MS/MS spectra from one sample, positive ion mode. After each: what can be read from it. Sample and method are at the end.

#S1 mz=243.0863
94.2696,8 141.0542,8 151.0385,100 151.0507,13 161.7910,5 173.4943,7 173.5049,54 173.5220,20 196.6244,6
Ion C11H15O6+, likely [M+H]+ of C11H14O6; structure open. Estimated probability 0.73. Elutes at 6.9 min.
Possible structures for C11H14O6 [M+H]+ (probability): Hydroxypropan-2', 3'-diol orsellinate, Cc1cc(O)cc(O)c1C(=O)OCC(O)CO: 0.37; 2-(2,4-dihydroxy-6-methylbenzoyl)-glycerol, Cc1cc(O)cc(O)c1C(=O)OC(CO)CO: 0.04; something else: 0.59
Fragment ions: m/z 151.0385 C8H7O3+ loss of C3H8O3; m/z 141.0542 C7H9O3+ loss of C4H6O3

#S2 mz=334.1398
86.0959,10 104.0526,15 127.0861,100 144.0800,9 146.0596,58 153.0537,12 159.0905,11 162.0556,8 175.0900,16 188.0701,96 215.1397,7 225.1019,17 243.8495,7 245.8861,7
Tentatively Golotimod, NC(CCC(=O)NC(Cc1c[nH]c2ccccc12)C(=O)O)C(=O)O or a related isomer (C16H19N3O5, [M+H]+). Class: Carboxylic acids and derivatives. Estimated probability 0.56. Elutes at 8.1 min.
Possible structures for C16H19N3O5 [M+H]+ (probability): Golotimod, NC(CCC(=O)NC(Cc1c[nH]c2ccccc12)C(=O)O)C(=O)O: 0.33; O=C(CCCC(=O)NC(Cc1c[nH]c2ccccc12)C(=O)O)NO: 0.04; something else: 0.63
Fragment ions: m/z 225.1019 C14H13N2O+ loss of C2H7NO4; m/z 188.0701 C11H10NO2+ loss of C5H10N2O3; m/z 159.0905 C10H11N2+ loss of C6H9NO5; m/z 153.0537 C8H9O3+ loss of C8H11N3O2; m/z 146.0596 C9H8NO+ loss of C7H12N2O4; m/z 144.0800 C10H10N+ loss of C6H10N2O5; m/z 127.0861 C6H11N2O+; m/z 86.0959 C5H12N+

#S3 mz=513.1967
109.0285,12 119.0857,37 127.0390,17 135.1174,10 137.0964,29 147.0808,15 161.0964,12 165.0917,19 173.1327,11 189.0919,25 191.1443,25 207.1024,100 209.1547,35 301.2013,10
Best ion formula, uncertain: C24H33O12+. Elutes at 8.3 min.

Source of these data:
Source: Sorghum bicolor
Mass spectrometer: Orbitrap Fusion
Sample metadata: material: root; strain: accession PI29; method: HSS T3 reversed-phase LC, positive ESI, Orbitrap Fusion
Data set: Sorghum Root Metabolomics
